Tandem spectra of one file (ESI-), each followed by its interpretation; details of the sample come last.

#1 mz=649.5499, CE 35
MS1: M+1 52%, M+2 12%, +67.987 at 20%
393.3101 100 C23H41N2O3-
649.5499 57 C39H73N2O5- (precursor)
367.2946 43 C21H39N2O3-
349.3204 22 C22H41N2O-
131.0818 20 C5H11N2O2-
241.2155 15 C15H29O2-
242.2193 14
323.3045 12 C20H39N2O-
281.2476 6 C18H33O2-
112.9849 6
255.2308 6 C16H31O2-
142.1283 6
402.2029 6
187.8889 5
242.8363 5
384.2628 5
571.1865 5
643.7163 5
642.8904 5
481.2977 5
362.1111 5
168.8111 4
-> Likely formula C39H74N2O5 ([M-H]-, ion C39H73N2O5-). Likely class: Carboxylic acids and derivatives. Retention time: 7.0 min.
Ranked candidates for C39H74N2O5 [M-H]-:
CCCCCCCCC=CC(CCCCCCC(=O)NC(CCCN)C(=O)O)OC(=O)CCCCCCCCCCCCCCC (28%)
CCCCCCCCC=CCCCCCCCC(=O)OC(CCCCCCCC)CCCCCCC(=O)NC(CCCN)C(=O)O (10%)
something else (62%)

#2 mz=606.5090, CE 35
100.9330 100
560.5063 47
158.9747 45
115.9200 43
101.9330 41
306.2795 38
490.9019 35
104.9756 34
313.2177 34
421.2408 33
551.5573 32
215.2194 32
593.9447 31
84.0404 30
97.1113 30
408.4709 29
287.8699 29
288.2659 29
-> Ion formula probably C37H68NO5-. Some main peaks are unassigned, so the spectrum may be mixed. The spectrum may be mixed. Retention time: 7.0 min.

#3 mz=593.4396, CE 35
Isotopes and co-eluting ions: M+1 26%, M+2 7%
323.1483 100 C17H23O6-
223.1328 53 C13H19O3-
593.4394 30 C35H61O7- (precursor)
291.1222 25 C16H19O5-
266.0783 20
504.3430 18
247.1329 15 C15H19O3-
219.1381 13 C14H19O2-
195.1373 10 C12H19O2-
554.9484 10
538.4594 9
396.6755 9
138.1842 8
130.1400 8
-> Likely formula C35H62O7 ([M-H]-, ion C35H61O7-). Retention time: 6.9 min.

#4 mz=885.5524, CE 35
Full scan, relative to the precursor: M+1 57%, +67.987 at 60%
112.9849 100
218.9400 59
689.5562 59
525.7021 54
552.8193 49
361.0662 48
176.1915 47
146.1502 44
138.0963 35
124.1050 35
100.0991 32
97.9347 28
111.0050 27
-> Ion formula probably C47H82O13P-. This scan alone may not settle the call. Some main peaks are unassigned, so the spectrum may be mixed. Retention time: 6.8 min.

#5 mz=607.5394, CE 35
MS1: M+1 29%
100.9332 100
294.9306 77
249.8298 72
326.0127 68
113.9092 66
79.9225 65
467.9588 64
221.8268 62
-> Reads as inorganic or metal-containing ion. Retention time: 7.0 min.

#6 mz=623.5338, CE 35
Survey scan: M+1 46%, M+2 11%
367.2948 100 C21H39N2O3-
623.5343 44 C37H71N2O5- (precursor)
323.3052 27 C20H39N2O-
131.0818 15 C5H11N2O2-
255.2318 12 C16H31O2-
252.2321 2
385.3057 2
83.0608 2
216.9430 1
528.2161 1
169.8370 1
414.3173 1
606.7999 1
277.7373 1
95.0198 1
-> Likely formula C37H72N2O5 ([M-H]-, ion C37H71N2O5-). Likely class: Carboxylic acids and derivatives. Retention time: 6.9 min.
Ranked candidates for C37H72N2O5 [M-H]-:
CCCCCCCCCCCCCCCC(=O)OC(CCCCCCCC)CCCCCCC(=O)NC(CCCN)C(=O)O (29%)
CCCCCCCCCCCCCCCC(=O)OC(CCCCCCCCCCCCC)CC(=O)NC(CCCN)C(=O)O (22%)
something else (49%)

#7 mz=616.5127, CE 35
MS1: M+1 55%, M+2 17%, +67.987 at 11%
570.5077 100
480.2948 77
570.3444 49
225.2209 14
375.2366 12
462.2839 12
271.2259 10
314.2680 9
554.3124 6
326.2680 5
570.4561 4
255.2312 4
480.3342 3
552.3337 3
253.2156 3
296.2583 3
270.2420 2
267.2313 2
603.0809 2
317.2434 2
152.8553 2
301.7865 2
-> Ion formula C35H70NO7-; adduct and structure open. Some main peaks are unassigned, so the spectrum may be mixed. Retention time: 6.9 min.

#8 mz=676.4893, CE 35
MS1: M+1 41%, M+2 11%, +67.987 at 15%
241.2160 100 C15H29O2-
676.4896 71 C36H71NO8P- (precursor)
255.2319 45 C16H31O2-
609.3688 8
449.8697 6
393.8000 6
310.0795 6
457.1486 6
304.9115 6
126.0001 6
124.8469 6
-> Likely the lipid PE 31:0 (C36H72NO8P, [M-H]-). Retention time: 7.0 min.

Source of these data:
Sample origin: Homo sapiens
MS platform: Obitrap ID-X Tribrid
Sample: decomposition stage: Skeletonised; time: 219 days post-mortem; material: tibial bone; method: HILIC, negative ESI, metabolomics; clinical group: deceased body donor
Data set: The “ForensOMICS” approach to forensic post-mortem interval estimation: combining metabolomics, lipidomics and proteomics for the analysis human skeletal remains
